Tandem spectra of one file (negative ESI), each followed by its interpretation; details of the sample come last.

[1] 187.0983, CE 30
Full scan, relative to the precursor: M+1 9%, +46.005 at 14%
187.0983	88	C9H15O4- precursor
169.0878	3
166.9933	3
143.0722	16	C7H11O3- (loss of C2H4O)
126.1015	4
125.0981	100	C8H13O- (loss of CH2O3)
125.0616	6	C7H9O2- (loss of C2H6O2)
119.0358	7	C4H7O4- (loss of C5H8)
97.0669	3
87.0093	3
61.9883	3
59.0137	8	C2H3O2-
ID: Ion C9H15O4-, likely [M-H]- of C9H16O4; structure open. Eluted at 31.0 min.
Possible structures for C9H16O4 [M-H]- (probability): 0.17 Azelaic acid, O=C(O)CCCCCCCC(=O)O; 0.04 Aspinonene, CC(O)C=CC(O)(CO)C1OC1C; 0.79 other

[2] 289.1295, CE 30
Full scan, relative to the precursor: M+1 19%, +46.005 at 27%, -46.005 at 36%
289.1298	17	C13H21O7- precursor
248.9960	37
228.9907	18
204.9896	20
185.0826	18	C9H13O4-
185.0039	15
164.9977	14
142.0504	9
113.0618	14	C6H9O2-
101.0253	11	C4H5O3-
99.0462	12	C5H7O2-
97.0669	23	C6H9O-
94.9260	16
87.0094	100	C3H3O3-
61.0914	9
59.9851	9
59.0137	15	C2H3O2-
57.0343	23	C3H5O-
ID: Best ion formula, uncertain: C13H21O7-. Eluted at 31.0 min.

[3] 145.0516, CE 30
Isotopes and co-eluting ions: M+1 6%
145.0515	63	C6H9O4- precursor
127.0411	19	C6H7O3- (loss of H2O)
116.9296	3
116.9219	8
115.9217	100
101.0618	82	C5H9O2- (loss of CO2)
99.0826	4
99.0463	2
87.0094	74	C3H3O3- (loss of C3H6O)
83.0507	74	C5H7O- (loss of CH2O3)
81.0350	3
80.9961	6
73.0296	2
59.0136	6	C2H3O2- (loss of C4H6O2)
57.0344	5	C3H5O- (loss of C3H4O3)
ID: Best ion formula, uncertain: C6H9O4-. Eluted at 31.1 min.

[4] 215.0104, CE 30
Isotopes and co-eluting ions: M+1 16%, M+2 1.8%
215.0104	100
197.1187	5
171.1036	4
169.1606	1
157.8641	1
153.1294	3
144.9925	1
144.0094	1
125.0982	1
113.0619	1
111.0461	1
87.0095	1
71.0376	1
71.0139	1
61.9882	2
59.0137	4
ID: By mass alone: 87.0095 C3H3O3-, 71.0139 C3H3O2-, 59.0137 C2H3O2-. No formula scored well. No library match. Eluted at 31.2 min.

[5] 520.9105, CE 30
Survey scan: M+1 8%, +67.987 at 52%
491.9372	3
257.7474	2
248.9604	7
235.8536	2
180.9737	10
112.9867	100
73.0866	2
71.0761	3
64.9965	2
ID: Likely inorganic or metal-containing ion. Eluted at 31.2 min.

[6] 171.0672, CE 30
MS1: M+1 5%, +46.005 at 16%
171.0671	31	C8H11O4- precursor
153.0930	2
150.9892	2
128.0805	2
127.1139	5
127.0775	100	C7H11O2- (loss of CO2)
113.0255	10	C5H5O3- (loss of C3H6O)
111.0825	6
109.0669	11	C7H9O- (loss of CH2O3)
103.0410	8	C4H7O3- (loss of C4H4O)
103.0047	2
102.9578	28
99.0460	2
87.0040	3
83.0506	5	C5H7O- (loss of C3H4O3)
76.9577	2
61.9882	3
59.0136	3
57.0343	3
ID: Best ion formula, uncertain: C8H11O4-. This spectrum alone may not be enough to confirm it. Eluted at 31.2 min.

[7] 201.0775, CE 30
201.0774	70	C9H13O5- precursor
183.1031	39
183.0666	6	C9H11O4- (loss of H2O)
160.0411	7
159.8944	9
158.8939	8
157.0878	27	C8H13O3- (loss of CO2)
143.0359	9	C6H7O4- (loss of C3H6O)
139.1138	67
139.0773	20	C8H11O2- (loss of CH2O3)
127.0410	23	C6H7O3- (loss of C3H6O2)
117.0205	7
113.0619	33
111.0824	9	C7H11O- (loss of C2H2O4)
103.0048	9	C3H3O4- (loss of C6H10O)
99.0461	20	C5H7O2-
87.0094	100	C3H3O3-
85.0300	7	C4H5O2-
83.0507	8	C5H7O-
61.9882	9
59.0136	28	C2H3O2-
57.0343	18	C3H5O-
ID: Best ion formula, uncertain: C9H13O5-. The spectrum may be mixed. Eluted at 31.2 min.

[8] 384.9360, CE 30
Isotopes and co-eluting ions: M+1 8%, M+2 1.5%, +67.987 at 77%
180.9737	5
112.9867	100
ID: Likely salt cluster ion: C6O6F9Na2-. Eluted at 31.2 min.

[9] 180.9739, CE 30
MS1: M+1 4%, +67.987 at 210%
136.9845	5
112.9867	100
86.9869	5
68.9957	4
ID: Likely inorganic or metal-containing ion. Eluted at 31.2 min.

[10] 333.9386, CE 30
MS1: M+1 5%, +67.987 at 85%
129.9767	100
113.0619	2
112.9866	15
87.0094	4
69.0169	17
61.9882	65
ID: Likely salt cluster ion: C4H4NO11Na4-. Eluted at 31.2 min.

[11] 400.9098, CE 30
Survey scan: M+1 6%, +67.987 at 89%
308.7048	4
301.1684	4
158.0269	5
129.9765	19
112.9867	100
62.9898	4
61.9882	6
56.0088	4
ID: Likely inorganic or metal-containing ion. Eluted at 31.3 min.

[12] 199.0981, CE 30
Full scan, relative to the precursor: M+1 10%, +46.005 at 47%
199.0983	41	C10H15O4- precursor
181.0876	5	C10H13O3- (loss of H2O)
156.8954	12
156.1118	4
155.1087	100	C9H15O2- (loss of CO2)
155.0721	5	C8H11O3- (loss of C2H4O)
153.0936	3
151.0056	2
143.0481	2
142.0525	3
137.0982	19	C9H13O- (loss of CH2O3)
131.0359	12	C5H7O4- (loss of C5H8)
128.0725	3
127.0774	3
127.0387	3
111.0825	14	C7H11O- (loss of C3H4O3)
93.0355	3
83.0507	3
80.0477	2
71.0502	2
71.0138	3
59.0136	5	C2H3O2-
ID: Best ion formula, uncertain: C10H15O4-. This spectrum alone may not be enough to confirm it. Eluted at 31.3 min.

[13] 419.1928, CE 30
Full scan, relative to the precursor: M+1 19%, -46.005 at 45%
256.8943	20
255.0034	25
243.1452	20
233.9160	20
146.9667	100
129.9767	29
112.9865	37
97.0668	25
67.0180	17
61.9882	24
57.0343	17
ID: By mass alone: 97.0668 C6H9O-, 57.0343 C3H5O-. No formula scored well. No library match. Eluted at 31.4 min.

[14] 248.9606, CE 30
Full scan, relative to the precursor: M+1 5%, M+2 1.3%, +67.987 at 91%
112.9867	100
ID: Likely salt cluster ion: C4O4F6Na-. Eluted at 31.4 min.

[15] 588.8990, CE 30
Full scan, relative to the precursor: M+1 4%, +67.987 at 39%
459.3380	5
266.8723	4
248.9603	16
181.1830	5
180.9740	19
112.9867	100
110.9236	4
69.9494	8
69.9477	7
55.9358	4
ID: Likely inorganic or metal-containing ion. Eluted at 31.4 min.

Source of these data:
Species: Homo sapiens
Instrument: Thermo Q Exactive Orbitrap
Strain: MiaPaCa-2
Material: pancreatic cancer cells
Extract: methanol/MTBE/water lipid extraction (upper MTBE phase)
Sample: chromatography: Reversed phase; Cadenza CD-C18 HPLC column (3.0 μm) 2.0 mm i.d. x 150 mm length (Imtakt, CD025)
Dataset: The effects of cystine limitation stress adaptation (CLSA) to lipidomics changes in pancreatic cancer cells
